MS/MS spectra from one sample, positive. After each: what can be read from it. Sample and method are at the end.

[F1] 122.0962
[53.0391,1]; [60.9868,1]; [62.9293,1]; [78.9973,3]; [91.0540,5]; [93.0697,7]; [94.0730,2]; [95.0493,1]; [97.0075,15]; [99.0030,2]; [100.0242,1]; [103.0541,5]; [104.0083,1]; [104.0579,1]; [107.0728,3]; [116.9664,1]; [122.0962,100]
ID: Likely formula C8H11N ([M+H]+, ion C8H12N+). RT = 1.7 min

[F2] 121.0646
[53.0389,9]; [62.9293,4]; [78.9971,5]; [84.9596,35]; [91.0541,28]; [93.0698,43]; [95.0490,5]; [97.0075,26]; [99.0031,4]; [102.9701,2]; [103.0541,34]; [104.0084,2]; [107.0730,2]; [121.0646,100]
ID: Ion formula C8H9O+; adduct and structure open. A better scan would help confirm this. RT = 1.7 min.
Peak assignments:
  53.0389: C4H5+ loss of C4H4O
  91.0541: C7H7+ loss of CH2O
  93.0698: C7H9+ loss of CO
  95.0490: C6H7O+ loss of C2H2
  103.0541: C8H7+ loss of H2O
  121.0646: C8H9O+ (precursor)

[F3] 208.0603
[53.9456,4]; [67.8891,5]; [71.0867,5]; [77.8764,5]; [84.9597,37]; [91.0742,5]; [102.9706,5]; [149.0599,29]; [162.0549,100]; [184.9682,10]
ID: Probably not a sample metabolite as such: calcium adduct ion, CaC4H14N3O4+. RT = 1.9 min

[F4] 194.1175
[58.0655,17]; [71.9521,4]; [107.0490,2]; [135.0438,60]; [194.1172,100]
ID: Tentatively (4-carboxyphenyl)methyl-trimethylazanium, C[N+](C)(C)Cc1ccc(C(=O)O)cc1 (C11H16NO2, [M]+). RT = 2.2 min.
Structure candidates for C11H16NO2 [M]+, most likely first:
  (4-carboxyphenyl)methyl-trimethylazanium, C[N+](C)(C)Cc1ccc(C(=O)O)cc1 58%
  (3-carboxyphenyl)methyl-trimethylazanium, C[N+](C)(C)Cc1cccc(C(=O)O)c1 6%
  other 36%
Peak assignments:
  58.0655: C3H8N+ loss of C8H8O2
  107.0490: C7H7O+ loss of C4H9NO
  135.0438: C8H7O2+ loss of C3H9N
  194.1172: C11H16NO2+ (precursor)

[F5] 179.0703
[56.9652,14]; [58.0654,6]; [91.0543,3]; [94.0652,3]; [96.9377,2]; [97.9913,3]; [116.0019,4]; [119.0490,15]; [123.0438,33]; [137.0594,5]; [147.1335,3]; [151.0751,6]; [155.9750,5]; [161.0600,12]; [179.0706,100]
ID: Likely formula C10H10O3 ([M+H]+, ion C10H11O3+). RT = 2.2 min.
Structure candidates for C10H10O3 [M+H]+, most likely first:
  5,6-dihydroxy-2-methyl-2,3-dihydroinden-1-one, CC1Cc2cc(O)c(O)cc2C1=O 9%
  Coniferyl aldehyde, COc1cc(C=CC=O)ccc1O 5%
  other 86%
Peak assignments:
  91.0543: C7H7+ loss of C3H4O3
  119.0490: C8H7O+ loss of C2H4O2
  123.0438: C7H7O2+ loss of C3H4O
  137.0594: C8H9O2+ loss of C2H2O
  151.0751: C9H11O2+ loss of CO
  161.0600: C10H9O2+ loss of H2O
  179.0706: C10H11O3+ (precursor)

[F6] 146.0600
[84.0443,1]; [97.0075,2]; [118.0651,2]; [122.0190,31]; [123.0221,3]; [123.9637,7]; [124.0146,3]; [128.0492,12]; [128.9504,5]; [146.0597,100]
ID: Ion formula C9H8NO+; adduct and structure open. RT = 2.3 min

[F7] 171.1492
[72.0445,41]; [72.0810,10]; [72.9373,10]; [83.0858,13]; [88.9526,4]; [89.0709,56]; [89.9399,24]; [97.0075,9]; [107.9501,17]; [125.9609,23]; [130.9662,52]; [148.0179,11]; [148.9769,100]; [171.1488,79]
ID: Ion formula probably C9H19N2O+. Much of the strong signal is not assigned to this ion. RT = 2.3 min

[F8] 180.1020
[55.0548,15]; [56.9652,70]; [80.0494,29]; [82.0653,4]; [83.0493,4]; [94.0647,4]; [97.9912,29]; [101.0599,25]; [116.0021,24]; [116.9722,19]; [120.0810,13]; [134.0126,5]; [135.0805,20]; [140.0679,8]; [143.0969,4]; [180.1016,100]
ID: Ion formula probably C10H14NO2+. RT = 2.4 min

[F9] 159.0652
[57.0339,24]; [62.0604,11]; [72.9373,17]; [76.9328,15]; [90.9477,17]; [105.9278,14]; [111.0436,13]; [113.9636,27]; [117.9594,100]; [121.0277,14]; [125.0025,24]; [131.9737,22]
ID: Ion formula probably C7H11O4+. A better scan would help confirm this. RT = 2.4 min

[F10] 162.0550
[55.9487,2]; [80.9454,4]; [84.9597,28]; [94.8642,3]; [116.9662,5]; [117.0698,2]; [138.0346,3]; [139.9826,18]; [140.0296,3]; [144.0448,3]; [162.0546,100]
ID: Probably not a sample metabolite as such: magnesium adduct ion, MgC3H12N3OS+. RT = 2.5 min

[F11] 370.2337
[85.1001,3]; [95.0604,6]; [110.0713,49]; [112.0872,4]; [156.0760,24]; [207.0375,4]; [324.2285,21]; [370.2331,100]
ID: Ion formula probably C18H32N3O5+. Class: Carboxylic acids and derivatives. RT = 2.6 min.
Peak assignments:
  85.1001: C6H13+
  95.0604: C5H7N2+
  110.0713: C5H8N3+
  112.0872: C5H10N3+
  156.0760: C6H10N3O2+
  324.2285: C17H30N3O3+ loss of CH2O2
  370.2331: C18H32N3O5+ (precursor)

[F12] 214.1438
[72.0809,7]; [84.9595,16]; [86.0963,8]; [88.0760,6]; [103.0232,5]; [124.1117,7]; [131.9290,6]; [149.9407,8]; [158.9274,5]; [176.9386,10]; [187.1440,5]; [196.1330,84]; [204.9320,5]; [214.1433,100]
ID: Ion formula C11H20NO3+; adduct and structure open. A better scan would help confirm this. RT = 2.6 min.
Peak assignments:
  72.0809: C4H10N+ loss of C7H10O3
  86.0963: C5H12N+ loss of C6H8O3
  88.0760: C4H10NO+ loss of C7H10O2
  124.1117: C8H14N+ loss of C3H6O3
  196.1330: C11H18NO2+ loss of H2O
  214.1433: C11H20NO3+ (precursor)

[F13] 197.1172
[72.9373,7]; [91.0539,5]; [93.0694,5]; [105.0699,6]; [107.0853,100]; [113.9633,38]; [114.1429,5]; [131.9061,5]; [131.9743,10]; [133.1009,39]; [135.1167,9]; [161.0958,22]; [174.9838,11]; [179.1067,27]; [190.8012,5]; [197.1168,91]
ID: Likely Loliolide, CC1(C)CC(O)CC2(C)OC(=O)C=C12 (C11H16O3, [M+H]+). Class: Benzofurans. RT = 2.6 min.
Structure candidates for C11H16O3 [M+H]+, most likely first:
  Loliolide, CC1(C)CC(O)CC2(C)OC(=O)C=C12 89%
  other 11%
Peak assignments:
  91.0539: C7H7+ loss of C4H10O3
  93.0694: C7H9+ loss of C4H8O3
  105.0699: C8H9+ loss of C3H8O3
  107.0853: C8H11+ loss of C3H6O3
  133.1009: C10H13+ loss of CH2O2 + H2O
  135.1167: C10H15+ loss of CH2O3
  161.0958: C11H13O+ loss of 2 H2O
  179.1067: C11H15O2+ loss of H2O
  197.1168: C11H17O3+ (precursor)

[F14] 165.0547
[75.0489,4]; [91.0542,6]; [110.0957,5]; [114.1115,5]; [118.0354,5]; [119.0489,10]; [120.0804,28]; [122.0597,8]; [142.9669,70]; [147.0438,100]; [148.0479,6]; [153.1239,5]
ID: Mass differences fit H2O to 147.0438. Small ions: 91.0542 C7H7+. RT = 2.6 min

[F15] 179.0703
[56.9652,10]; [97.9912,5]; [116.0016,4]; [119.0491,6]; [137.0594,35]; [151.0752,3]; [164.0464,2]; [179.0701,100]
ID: Likely formula C10H10O3 ([M+H]+, ion C10H11O3+). RT = 2.6 min.
Peak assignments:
  119.0491: C8H7O+ loss of C2H4O2
  137.0594: C8H9O2+ loss of C2H2O
  151.0752: C9H11O2+ loss of CO
  179.0701: C10H11O3+ (precursor)

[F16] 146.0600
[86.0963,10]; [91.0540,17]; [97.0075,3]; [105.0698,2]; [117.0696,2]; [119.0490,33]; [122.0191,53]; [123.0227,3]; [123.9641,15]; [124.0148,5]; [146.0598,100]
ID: Ion formula C9H8NO+; adduct and structure open. RT = 2.7 min

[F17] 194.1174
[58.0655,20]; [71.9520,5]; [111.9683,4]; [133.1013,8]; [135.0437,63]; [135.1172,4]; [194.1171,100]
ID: Tentatively (4-carboxyphenyl)methyl-trimethylazanium, C[N+](C)(C)Cc1ccc(C(=O)O)cc1 (C11H16NO2, [M]+). RT = 2.7 min.
Structure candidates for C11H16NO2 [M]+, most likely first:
  (4-carboxyphenyl)methyl-trimethylazanium, C[N+](C)(C)Cc1ccc(C(=O)O)cc1 56%
  (3-carboxyphenyl)methyl-trimethylazanium, C[N+](C)(C)Cc1cccc(C(=O)O)c1 6%
  other 38%
Peak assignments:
  58.0655: C3H8N+ loss of C8H8O2
  133.1013: C10H13+ loss of CH3NO2
  135.0437: C8H7O2+ loss of C3H9N
  135.1172: C10H15+ loss of CHNO2
  194.1171: C11H16NO2+ (precursor)

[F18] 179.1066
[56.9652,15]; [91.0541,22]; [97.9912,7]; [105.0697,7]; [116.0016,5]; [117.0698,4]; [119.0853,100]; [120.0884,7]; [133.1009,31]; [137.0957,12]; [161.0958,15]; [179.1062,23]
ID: Likely formula C11H14O2 ([M+H]+, ion C11H15O2+). RT = 2.7 min.
Peak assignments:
  91.0541: C7H7+ loss of C4H8O2
  105.0697: C8H9+ loss of C3H6O2
  117.0698: C9H9+ loss of C2H6O2
  119.0853: C9H11+ loss of C2H4O2
  133.1009: C10H13+ loss of CH2O2
  137.0957: C9H13O+ loss of C2H2O
  161.0958: C11H13O+ loss of H2O
  179.1062: C11H15O2+ (precursor)

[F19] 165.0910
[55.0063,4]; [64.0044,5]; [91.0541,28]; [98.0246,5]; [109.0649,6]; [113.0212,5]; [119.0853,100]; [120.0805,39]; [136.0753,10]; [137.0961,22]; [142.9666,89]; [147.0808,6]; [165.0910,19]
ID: Mass differences fit CO to 137.0961, CH2O2 to 119.0853. Small ions: 137.0961 C9H13O+, 136.0753 C8H10NO+, 120.0805 C8H10N+, 119.0853 C9H11+, 109.0649 C7H9O+, 91.0541 C7H7+. Often a marker: 120.0805 (phenylalanine immonium), 91.0541 (benzyl or tropylium); isomers are possible. RT = 2.7 min

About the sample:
Species: Rattus
MS platform: Q Exactive
Preparation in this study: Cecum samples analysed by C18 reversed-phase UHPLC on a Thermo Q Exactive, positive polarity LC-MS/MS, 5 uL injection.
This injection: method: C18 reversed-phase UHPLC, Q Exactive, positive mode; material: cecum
Data set: SEED - Rat Cecum
